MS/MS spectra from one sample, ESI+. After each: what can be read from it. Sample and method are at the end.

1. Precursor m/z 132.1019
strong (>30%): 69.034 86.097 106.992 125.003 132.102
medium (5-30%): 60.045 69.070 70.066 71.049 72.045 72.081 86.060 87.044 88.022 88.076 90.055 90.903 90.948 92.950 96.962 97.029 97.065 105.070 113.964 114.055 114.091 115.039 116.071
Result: Mass differences fit H2O to 114.091, CH2O2 to 86.097, C2H6O to 86.060, C2H4O2 to 72.081. C6H14NO2+; most likely C6H13NO2 as [M+H]+. No structure assigned. Retention 1.7 min.

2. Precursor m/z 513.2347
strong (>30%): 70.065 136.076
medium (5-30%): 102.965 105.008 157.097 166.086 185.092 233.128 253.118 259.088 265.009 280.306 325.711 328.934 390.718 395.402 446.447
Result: C26H33N4O7+; most likely C26H32N4O7 as [M+H]+. No structure assigned. Retention 2.6 min.

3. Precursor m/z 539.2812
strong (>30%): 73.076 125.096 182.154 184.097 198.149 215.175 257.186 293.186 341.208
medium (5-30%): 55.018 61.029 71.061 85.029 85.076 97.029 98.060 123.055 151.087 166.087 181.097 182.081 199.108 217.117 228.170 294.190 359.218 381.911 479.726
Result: Mass differences fit C6H12O6 to 359.218, C12H20O10 to 215.175. Small ions: 151.087 C8H11N2O+, 125.096 C8H13O+, 85.076 C4H9N2+, 85.029 C4H5O2+, 73.076 C3H9N2+. Tentative formulas, best first: C23H43N2O12+ (97% of fragment height). Retention 2.7 min.

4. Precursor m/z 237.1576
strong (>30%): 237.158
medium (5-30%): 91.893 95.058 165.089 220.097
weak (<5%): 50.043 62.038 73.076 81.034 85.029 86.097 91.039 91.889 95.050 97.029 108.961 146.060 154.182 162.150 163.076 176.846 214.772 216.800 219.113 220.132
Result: Mass differences fit NH3 to 220.132. C11H22N2NaO2+; most likely C11H22N2O2 as [M+Na]+. No structure assigned. Another ion of the same compound would help confirm this. Retention 2.8 min.

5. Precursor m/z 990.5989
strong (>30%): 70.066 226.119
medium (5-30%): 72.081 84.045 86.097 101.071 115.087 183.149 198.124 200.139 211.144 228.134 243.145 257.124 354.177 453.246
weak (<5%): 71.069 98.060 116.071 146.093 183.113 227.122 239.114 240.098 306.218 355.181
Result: Small ions: 115.087 C5H11N2O+, 101.071 C4H9N2O+, 86.097 C5H12N+, 72.081 C4H10N+, 70.066 C4H8N+. Retention 2.8 min.

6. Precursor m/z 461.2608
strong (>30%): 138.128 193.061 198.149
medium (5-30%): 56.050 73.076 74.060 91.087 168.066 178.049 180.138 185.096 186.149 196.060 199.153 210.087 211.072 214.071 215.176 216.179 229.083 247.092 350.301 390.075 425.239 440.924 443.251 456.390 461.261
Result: Mass differences fit H2O to 443.251, 2 H2O to 425.239. Small ions: 168.066 C8H10NO3+, 138.128 C9H16N+, 91.087 C3H11N2O+, 74.060 C3H8NO+, 73.076 C3H9N2+. Retention 2.9 min.

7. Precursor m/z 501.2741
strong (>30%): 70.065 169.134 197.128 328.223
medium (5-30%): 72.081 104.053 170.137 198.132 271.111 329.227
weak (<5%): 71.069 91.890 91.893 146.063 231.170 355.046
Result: Small ions: 169.134 C9H17N2O+, 72.081 C4H10N+, 70.065 C4H8N+. Retention 3.2 min.

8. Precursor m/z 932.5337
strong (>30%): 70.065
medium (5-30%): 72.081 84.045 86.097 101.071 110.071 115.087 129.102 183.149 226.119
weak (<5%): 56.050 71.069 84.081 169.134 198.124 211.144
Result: Small ions: 101.071 C4H9N2O+, 86.097 C5H12N+, 84.045 C4H6NO+, 72.081 C4H10N+, 70.065 C4H8N+. Retention 3.8 min.

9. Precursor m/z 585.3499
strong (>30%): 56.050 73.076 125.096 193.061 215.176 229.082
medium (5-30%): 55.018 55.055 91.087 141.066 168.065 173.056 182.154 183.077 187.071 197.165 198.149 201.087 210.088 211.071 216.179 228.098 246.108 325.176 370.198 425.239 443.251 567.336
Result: Tentative composition C28H49N4O9+. Retention 4.3 min.
Ranked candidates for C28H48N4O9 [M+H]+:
  0.38 Acinetoferrin, CCCCCC=CC(=O)N(O)CCCNC(=O)CC(O)(CC(=O)NCCCN(O)C(=O)C=CCCCCC)C(=O)O
  0.62 none of these

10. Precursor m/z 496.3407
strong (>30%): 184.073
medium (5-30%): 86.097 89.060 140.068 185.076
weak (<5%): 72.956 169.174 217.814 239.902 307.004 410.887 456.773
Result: Ion formula C24H51NO7P+; adduct and structure open. Likely class: Glycerophospholipids. A better scan would help confirm this. Retention 5.0 min.

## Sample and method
Organism: Homo sapiens
Mass spectrometer: Q Exactive
Material: human milk
Repository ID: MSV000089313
